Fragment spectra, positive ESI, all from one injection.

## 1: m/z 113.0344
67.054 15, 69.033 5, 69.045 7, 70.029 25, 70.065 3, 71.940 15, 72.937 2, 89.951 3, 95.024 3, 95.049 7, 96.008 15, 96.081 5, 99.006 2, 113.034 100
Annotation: [M+H]+ of C4H4N2O2; best candidate, uncertain: Uracil, O=c1cc[nH]c(=O)[nH]1. Retention time: 9.6 min.

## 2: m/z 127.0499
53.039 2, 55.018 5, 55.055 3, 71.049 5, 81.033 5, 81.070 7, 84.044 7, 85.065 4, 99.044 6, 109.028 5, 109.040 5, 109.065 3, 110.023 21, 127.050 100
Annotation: [M+H]+ of C5H6N2O2, probably Thymine, Cc1cnc(O)nc1O. Estimated probability 0.86. Retention time: 9.7 min.
Assigned peaks: 53.039 C4H5+ (loss of CH2N2O2) | 55.018 C3H3O+ (loss of C2H4N2O) | 55.055 C4H7+ (loss of CN2O2) | 71.049 C4H7O+ (loss of CN2O) | 84.044 C4H6NO+ (loss of HNCO) | 109.040 C5H5N2O+ (loss of H2O) | 110.023 C5H4NO2+ (loss of NH3) | 127.050 C5H7N2O2+ precursor
Possible structures for C5H6N2O2 [M+H]+ (probability): Thymine, Cc1cnc(O)nc1O 86% | other 14%

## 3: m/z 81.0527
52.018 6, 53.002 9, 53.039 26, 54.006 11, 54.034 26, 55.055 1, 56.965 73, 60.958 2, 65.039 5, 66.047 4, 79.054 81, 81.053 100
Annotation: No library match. No confident formula. Retention time: 9.7 min.

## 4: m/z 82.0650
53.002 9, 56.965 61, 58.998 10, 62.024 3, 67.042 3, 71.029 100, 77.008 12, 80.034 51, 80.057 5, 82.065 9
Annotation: Ion formula C5H8N+; adduct and structure open. This ion alone may not settle the call. Some main peaks are unassigned, so the spectrum may be mixed. Retention time: 9.7 min.

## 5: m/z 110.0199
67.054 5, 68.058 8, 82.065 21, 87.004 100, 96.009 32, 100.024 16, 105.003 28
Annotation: Likely magnesium adduct ion: MgC2H4N3O+. A better scan would help confirm this. Estimated probability 0.90. Retention time: 9.7 min.

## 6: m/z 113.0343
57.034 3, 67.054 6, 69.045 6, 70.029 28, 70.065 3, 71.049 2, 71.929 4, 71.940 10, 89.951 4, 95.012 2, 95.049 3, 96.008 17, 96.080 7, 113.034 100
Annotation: [M+H]+ of C4H4N2O2; best candidate, uncertain: Uracil, O=c1cc[nH]c(=O)[nH]1. Estimated probability 0.63. Retention time: 9.7 min.
Assigned peaks: 57.034 C3H5O+ (loss of CN2O) | 69.045 C3H5N2+ (loss of CO2) | 70.029 C3H4NO+ (loss of HNCO) | 96.008 C4H2NO2+ (loss of NH3) | 113.034 C4H5N2O2+ precursor
Possible structures for C4H4N2O2 [M+H]+ (probability): Uracil, O=c1cc[nH]c(=O)[nH]1 63% | other 37%

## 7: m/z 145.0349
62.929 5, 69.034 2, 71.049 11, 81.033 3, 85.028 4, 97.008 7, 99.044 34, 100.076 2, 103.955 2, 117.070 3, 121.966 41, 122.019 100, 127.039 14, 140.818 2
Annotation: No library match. No confident formula. Small ions: 99.044 C5H7O2+. Retention time: 9.6 min.

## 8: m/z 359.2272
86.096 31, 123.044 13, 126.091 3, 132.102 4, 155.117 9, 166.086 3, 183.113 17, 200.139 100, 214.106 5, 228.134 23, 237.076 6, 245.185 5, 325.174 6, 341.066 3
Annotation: Tentatively Asn-Leu-Ile, CCC(C)C(NC(=O)C(CC(C)C)NC(=O)C(N)CC(N)=O)C(=O)O or a related isomer (C16H30N4O5, [M+H]+). Estimated probability 0.52. Retention time: 9.6 min.
Assigned peaks: 86.096 C5H12N+ | 123.044 C7H7O2+ | 132.102 C6H14NO2+ | 155.117 C8H15N2O+ | 183.113 C9H15N2O2+ (loss of C7H16N2O3) | 200.139 C9H18N3O2+ (loss of C7H13NO3) | 214.106 C10H16NO4+ (loss of C6H15N3O) | 228.134 C10H18N3O3+ (loss of C6H13NO2) | 245.185 C12H25N2O3+ (loss of C4H6N2O2)

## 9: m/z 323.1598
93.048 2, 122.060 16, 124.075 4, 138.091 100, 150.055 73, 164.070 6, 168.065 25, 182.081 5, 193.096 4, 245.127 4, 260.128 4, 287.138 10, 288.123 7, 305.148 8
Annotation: Best ion formula, uncertain: C16H23N2O5+. A better scan would help confirm this. Estimated probability 0.77. Retention time: 9.8 min.
Assigned peaks: 122.060 C7H8NO+ | 124.075 C7H10NO+ (loss of C9H13NO4) | 138.091 C8H12NO+ (loss of C8H11NO4) | 150.055 C8H8NO2+ (loss of C8H15NO3) | 164.070 C9H10NO2+ (loss of C7H13NO3) | 168.065 C8H10NO3+ (loss of C8H13NO2) | 182.081 C9H12NO3+ (loss of C7H11NO2) | 260.128 C15H18NO3+ (loss of CH5NO2) | 287.138 C16H19N2O3+ (loss of 2 H2O) | 288.123 C16H18NO4+ (loss of H2O + NH3)

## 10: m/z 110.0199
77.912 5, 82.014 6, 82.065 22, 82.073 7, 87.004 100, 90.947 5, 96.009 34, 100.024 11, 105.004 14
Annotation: Likely magnesium adduct ion: MgC2H4N3O+. Estimated probability 0.92. Retention time: 9.8 min.

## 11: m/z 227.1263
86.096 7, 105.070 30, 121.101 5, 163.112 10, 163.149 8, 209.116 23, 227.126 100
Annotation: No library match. No confident formula. Mass differences fit H2O to 209.116. Small ions: 163.112 C11H15O+, 121.101 C9H13+, 105.070 C8H9+, 86.096 C5H12N+. Retention time: 9.6 min.

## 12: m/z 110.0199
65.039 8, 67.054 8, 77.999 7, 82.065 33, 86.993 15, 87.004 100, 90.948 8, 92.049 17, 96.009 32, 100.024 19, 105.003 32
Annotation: Likely magnesium adduct ion: MgC2H4N3O+. A better scan would help confirm this. Estimated probability 0.90. Retention time: 9.6 min.

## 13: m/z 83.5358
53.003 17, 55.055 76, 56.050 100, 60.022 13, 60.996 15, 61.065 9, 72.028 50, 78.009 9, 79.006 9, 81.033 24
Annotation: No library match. No confident formula. Retention time: 9.6 min.

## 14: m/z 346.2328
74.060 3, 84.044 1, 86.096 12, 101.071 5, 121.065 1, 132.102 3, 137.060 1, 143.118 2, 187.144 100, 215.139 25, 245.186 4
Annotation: Tentatively Thr-Ile-Leu, CCC(C)C(NC(=O)C(N)C(C)O)C(=O)NC(CC(C)C)C(=O)O or a related isomer (C16H31N3O5, [M+H]+). Likely class: Polypeptides. Estimated probability 0.51. Retention time: 9.6 min.
Assigned peaks: 86.096 C5H12N+ | 101.071 C4H9N2O+ | 187.144 C9H19N2O2+ (loss of C7H13NO3) | 215.139 C10H19N2O3+ (loss of C6H13NO2)
Possible structures for C16H31N3O5 [M+H]+ (probability): Thr-Ile-Leu, CCC(C)C(NC(=O)C(N)C(C)O)C(=O)NC(CC(C)C)C(=O)O 9% | Thr-Ile-Ile, CCC(C)C(NC(=O)C(NC(=O)C(N)C(C)O)C(C)CC)C(=O)O 5% | Thr-Leu-Leu, CC(C)CC(NC(=O)C(CC(C)C)NC(=O)C(N)C(C)O)C(=O)O 5% | Thr-Leu-Ile, CCC(C)C(NC(=O)C(CC(C)C)NC(=O)C(N)C(C)O)C(=O)O 4% | other 77%

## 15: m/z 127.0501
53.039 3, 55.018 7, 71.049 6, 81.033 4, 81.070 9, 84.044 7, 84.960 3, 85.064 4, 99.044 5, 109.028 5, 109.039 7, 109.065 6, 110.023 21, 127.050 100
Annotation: Tentatively Thymine, Cc1cnc(O)nc1O or a related isomer (C5H6N2O2, [M+H]+). Estimated probability 0.67. Retention time: 9.6 min.
Assigned peaks: 53.039 C4H5+ (loss of CH2N2O2) | 55.018 C3H3O+ (loss of C2H4N2O) | 71.049 C4H7O+ (loss of CN2O) | 84.044 C4H6NO+ (loss of HNCO) | 109.039 C5H5N2O+ (loss of H2O) | 110.023 C5H4NO2+ (loss of NH3) | 127.050 C5H7N2O2+ precursor
Possible structures for C5H6N2O2 [M+H]+ (probability): Thymine, Cc1cnc(O)nc1O 41% | other 59%

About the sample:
Sample origin: Homo sapiens
Material: stool
Extract: lyophilized
Method: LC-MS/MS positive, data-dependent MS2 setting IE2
Treatment: omnivore diet
Dataset: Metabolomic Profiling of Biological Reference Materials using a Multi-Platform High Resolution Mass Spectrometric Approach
Tags: Metabolomics, Biofluid
